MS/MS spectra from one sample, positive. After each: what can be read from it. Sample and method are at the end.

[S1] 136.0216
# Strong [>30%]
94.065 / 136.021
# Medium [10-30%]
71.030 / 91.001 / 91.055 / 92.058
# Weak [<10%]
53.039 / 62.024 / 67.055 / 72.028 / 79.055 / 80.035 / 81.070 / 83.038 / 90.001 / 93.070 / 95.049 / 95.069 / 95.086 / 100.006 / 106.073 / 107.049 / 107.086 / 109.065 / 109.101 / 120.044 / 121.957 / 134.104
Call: Tentative composition C7H6NS+. The call may need more than this one scan. Some main peaks are unassigned, so the spectrum may be mixed. Retention time: 53.4 min.

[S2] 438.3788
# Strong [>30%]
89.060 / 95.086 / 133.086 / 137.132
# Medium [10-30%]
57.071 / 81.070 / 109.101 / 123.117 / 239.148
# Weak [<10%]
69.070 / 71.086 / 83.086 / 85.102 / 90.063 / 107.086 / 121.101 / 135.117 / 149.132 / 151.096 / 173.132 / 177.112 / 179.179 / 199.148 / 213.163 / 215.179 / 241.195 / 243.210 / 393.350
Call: Tentative composition C23H52NO6+. Confidence 0.52. Retention time: 53.3 min.
Peak assignments: 57.071 C4H9+; 69.070 C5H9+; 71.086 C5H11+; 81.070 C6H9+; 83.086 C6H11+; 85.102 C6H13+; 95.086 C7H11+; 107.086 C8H11+; 109.101 C8H13+; 121.101 C9H13+; 123.117 C9H15+; 135.117 C10H15+; 137.132 C10H17+; 149.132 C11H17+; 151.096 C6H15O4+; 173.132 C13H17+; 179.179 C13H23+; 199.148 C15H19+; 213.163 C16H21+; 215.179 C16H23+; 239.148 C10H23O6+

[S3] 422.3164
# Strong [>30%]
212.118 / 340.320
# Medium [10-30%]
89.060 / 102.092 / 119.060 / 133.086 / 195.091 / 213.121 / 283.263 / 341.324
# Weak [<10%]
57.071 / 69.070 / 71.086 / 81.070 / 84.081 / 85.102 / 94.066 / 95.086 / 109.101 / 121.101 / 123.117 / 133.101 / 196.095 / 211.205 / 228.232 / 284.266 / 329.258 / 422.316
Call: Fragments with one fitting formula: 133.086 C6H13O3+, 119.060 C7H7N2+, 102.092 C5H12NO+, 95.086 C7H11+, 94.066 C6H8N+, 89.060 C4H9O2+, 81.070 C6H9+, 71.086 C5H11+. Formula: undetermined. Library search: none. Retention time: 53.4 min.

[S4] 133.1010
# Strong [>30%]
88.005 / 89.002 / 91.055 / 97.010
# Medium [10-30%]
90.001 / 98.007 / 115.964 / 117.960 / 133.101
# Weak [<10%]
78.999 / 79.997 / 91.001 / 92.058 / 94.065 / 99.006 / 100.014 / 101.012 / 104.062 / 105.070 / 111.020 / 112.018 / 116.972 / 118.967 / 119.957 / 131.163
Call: Composition C10H13+; not identified further. May be an in-source fragment. Some main peaks are unassigned, so the spectrum may be mixed. Retention time: 53.4 min.

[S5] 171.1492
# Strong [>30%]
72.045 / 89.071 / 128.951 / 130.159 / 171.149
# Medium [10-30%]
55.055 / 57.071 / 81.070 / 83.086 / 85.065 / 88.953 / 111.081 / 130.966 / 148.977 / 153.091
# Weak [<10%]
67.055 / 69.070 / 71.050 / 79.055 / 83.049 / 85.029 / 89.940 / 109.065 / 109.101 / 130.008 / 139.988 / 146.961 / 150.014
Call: Likely formula C9H18N2O ([M+H]+, ion C9H19N2O+). Confidence 0.85. Retention time: 53.4 min.
Peak assignments: 55.055 C4H7+; 57.071 C4H9+; 67.055 C5H7+; 69.070 C5H9+; 71.050 C4H7O+; 72.045 C3H6NO+; 79.055 C6H7+; 81.070 C6H9+; 83.049 C5H7O+; 83.086 C6H11+; 85.065 C5H9O+; 89.071 C3H9N2O+; 109.101 C8H13+; 111.081 C7H11O+; 171.149 precursor

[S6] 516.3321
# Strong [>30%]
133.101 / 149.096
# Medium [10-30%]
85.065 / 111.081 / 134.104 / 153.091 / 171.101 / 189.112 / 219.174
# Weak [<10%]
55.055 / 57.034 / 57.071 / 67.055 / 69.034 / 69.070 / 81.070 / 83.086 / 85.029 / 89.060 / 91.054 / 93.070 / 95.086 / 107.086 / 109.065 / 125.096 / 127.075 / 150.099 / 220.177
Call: Likely formula C30H42O6 ([M+NH4]+, ion C30H46NO6+). Confidence 0.73. Retention time: 53.3 min.
Peak assignments: 57.071 C4H9+; 69.034 C4H5O+; 69.070 C5H9+; 81.070 C6H9+; 83.086 C6H11+; 85.029 C4H5O2+; 85.065 C5H9O+; 91.054 C7H7+; 93.070 C7H9+; 95.086 C7H11+; 109.065 C7H9O+; 111.081 C7H11O+; 127.075 C7H11O2+; 133.101 C10H13+; 149.096 C10H13O+; 153.091 C9H13O2+; 171.101 C9H15O3+; 189.112 C9H17O4+; 219.174 C15H23O+

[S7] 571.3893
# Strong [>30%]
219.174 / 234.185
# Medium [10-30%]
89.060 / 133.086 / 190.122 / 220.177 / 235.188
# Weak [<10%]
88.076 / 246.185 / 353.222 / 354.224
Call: Fragments with one fitting formula: 133.086 C6H13O3+, 89.060 C4H9O2+. Formula: undetermined. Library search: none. Retention time: 53.3 min.

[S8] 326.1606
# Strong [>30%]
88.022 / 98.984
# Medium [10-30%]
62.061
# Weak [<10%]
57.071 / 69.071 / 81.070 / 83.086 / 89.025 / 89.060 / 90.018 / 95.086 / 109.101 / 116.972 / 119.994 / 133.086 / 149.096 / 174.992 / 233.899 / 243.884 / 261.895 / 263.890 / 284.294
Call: Tentatively CN(C)C(=S)Sc1cc(C(C)(C)C)c(O)c(C(C)(C)C)c1 or a related isomer (C17H27NOS2, [M+H]+). Confidence 0.51. Retention time: 53.4 min.
Chance of each structure for C17H27NOS2 [M+H]+: CN(C)C(=S)Sc1cc(C(C)(C)C)c(O)c(C(C)(C)C)c1 (29%); none of these (71%)
Peak assignments: 57.071 C4H9+; 62.061 C2H8NO+; 88.022 C3H6NS+; 119.994 C3H6NS2+

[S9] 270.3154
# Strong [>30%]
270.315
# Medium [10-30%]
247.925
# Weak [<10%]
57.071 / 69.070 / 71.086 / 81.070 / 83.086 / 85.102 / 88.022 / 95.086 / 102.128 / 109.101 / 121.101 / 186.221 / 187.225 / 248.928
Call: Composition C18H40N+; not identified further. Retention time: 53.4 min.

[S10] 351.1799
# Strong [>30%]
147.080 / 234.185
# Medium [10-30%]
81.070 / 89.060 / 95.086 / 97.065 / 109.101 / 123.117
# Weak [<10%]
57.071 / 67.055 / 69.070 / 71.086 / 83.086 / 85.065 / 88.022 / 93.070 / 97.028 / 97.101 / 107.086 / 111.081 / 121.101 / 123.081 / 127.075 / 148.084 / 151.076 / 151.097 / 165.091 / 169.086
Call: Tentative composition C19H27O6+. Confidence 0.81. Retention time: 53.3 min.
Peak assignments: 57.071 C4H9+; 67.055 C5H7+; 69.070 C5H9+; 71.086 C5H11+; 81.070 C6H9+; 83.086 C6H11+; 89.060 C4H9O2+; 93.070 C7H9+; 95.086 C7H11+; 97.028 C5H5O2+; 97.065 C6H9O+; 97.101 C7H13+; 109.101 C8H13+; 111.081 C7H11O+; 121.101 C9H13+; 123.117 C9H15+; 127.075 C7H11O2+; 147.080 C10H11O+; 151.076 C9H11O2+; 151.097 C6H15O4+; 165.091 C10H13O2+; 169.086 C9H13O3+

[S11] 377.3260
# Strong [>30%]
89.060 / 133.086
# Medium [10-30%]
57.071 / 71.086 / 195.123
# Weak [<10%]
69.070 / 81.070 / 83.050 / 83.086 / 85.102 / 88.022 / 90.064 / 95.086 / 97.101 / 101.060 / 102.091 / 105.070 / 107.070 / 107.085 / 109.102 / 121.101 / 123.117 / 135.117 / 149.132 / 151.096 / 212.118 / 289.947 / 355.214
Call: Tentatively 2-[2-[2-(2-tridecoxyethoxy)ethoxy]ethoxy]ethanol, CCCCCCCCCCCCCOCCOCCOCCOCCO or a related isomer (C21H44O5, [M+H]+). Confidence 0.52. Retention time: 53.4 min.
Chance of each structure for C21H44O5 [M+H]+: 2-[2-[2-(2-tridecoxyethoxy)ethoxy]ethoxy]ethanol, CCCCCCCCCCCCCOCCOCCOCCOCCO (34%); none of these (66%)
Peak assignments: 57.071 C4H9+; 69.070 C5H9+; 71.086 C5H11+; 81.070 C6H9+; 83.086 C6H11+; 85.102 C6H13+; 95.086 C7H11+; 107.070 C4H11O3+; 109.102 C8H13+; 121.101 C9H13+; 123.117 C9H15+; 151.096 C6H15O4+; 195.123 C8H19O5+

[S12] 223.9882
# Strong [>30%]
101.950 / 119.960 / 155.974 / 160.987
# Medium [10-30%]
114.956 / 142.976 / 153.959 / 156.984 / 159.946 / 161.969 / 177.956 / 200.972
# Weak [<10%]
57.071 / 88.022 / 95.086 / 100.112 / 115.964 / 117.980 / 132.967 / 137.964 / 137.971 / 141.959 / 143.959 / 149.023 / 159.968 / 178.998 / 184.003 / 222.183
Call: Reads as inorganic or metal-containing ion. Confidence 0.80. Retention time: 53.4 min.

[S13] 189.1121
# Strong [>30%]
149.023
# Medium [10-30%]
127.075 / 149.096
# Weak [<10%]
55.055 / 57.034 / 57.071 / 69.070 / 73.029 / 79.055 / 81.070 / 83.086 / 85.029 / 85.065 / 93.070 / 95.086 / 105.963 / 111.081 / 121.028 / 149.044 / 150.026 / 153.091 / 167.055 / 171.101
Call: Composition C9H17O4+; not identified further. May be an in-source fragment. Some main peaks are unassigned, so the spectrum may be mixed. Retention time: 53.3 min.

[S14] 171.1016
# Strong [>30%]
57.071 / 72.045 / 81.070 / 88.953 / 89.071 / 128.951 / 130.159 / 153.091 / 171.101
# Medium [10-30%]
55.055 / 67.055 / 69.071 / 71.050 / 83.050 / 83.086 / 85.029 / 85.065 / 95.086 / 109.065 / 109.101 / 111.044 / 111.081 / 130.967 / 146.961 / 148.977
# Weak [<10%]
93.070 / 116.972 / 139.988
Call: Composition C9H15O3+; not identified further. Retention time: 53.3 min.

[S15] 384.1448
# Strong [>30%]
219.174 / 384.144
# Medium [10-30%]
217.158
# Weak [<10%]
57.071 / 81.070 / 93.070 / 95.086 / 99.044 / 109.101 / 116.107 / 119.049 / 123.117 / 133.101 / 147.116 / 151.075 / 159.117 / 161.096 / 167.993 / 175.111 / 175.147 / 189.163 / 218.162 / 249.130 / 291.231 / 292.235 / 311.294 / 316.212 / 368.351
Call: Fragments with one fitting formula: 123.117 C9H15+, 116.107 C6H14NO+, 81.070 C6H9+. Formula: undetermined. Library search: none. Retention time: 53.4 min.

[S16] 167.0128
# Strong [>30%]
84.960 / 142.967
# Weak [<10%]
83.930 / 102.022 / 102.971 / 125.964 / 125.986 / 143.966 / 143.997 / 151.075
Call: Reads as inorganic or metal-containing ion. Confidence 0.80. Retention time: 53.3 min.

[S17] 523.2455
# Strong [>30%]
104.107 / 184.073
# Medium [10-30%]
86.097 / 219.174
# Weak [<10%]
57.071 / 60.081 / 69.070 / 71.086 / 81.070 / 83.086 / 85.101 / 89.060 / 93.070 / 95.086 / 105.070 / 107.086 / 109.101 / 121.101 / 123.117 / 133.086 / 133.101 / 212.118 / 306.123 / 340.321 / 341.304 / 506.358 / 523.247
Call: Fragments with one fitting formula: 104.107 C5H14NO+, 95.086 C7H11+, 89.060 C4H9O2+, 86.097 C5H12N+, 81.070 C6H9+. Formula: undetermined. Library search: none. Retention time: 53.3 min.

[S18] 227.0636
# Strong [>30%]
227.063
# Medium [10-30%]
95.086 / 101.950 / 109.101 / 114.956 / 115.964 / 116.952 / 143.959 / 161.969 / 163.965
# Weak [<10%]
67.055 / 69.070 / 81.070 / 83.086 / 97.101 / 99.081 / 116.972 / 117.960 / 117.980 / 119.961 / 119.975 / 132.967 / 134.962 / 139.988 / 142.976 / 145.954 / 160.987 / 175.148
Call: Formula: undetermined. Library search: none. Retention time: 53.4 min.

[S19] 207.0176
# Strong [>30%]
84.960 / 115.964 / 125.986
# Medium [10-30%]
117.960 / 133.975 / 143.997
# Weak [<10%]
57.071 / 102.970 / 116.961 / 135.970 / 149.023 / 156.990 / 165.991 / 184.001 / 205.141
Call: Reads as inorganic or metal-containing ion. Confidence 0.80. Retention time: 53.3 min.

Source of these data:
Source: Nelumbo nucifera
Acquired on: Q Exactive
Study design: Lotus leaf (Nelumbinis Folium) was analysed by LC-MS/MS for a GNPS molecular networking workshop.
Run details: method: Q Exactive; material: leaf
Dataset: Workshop molecular network
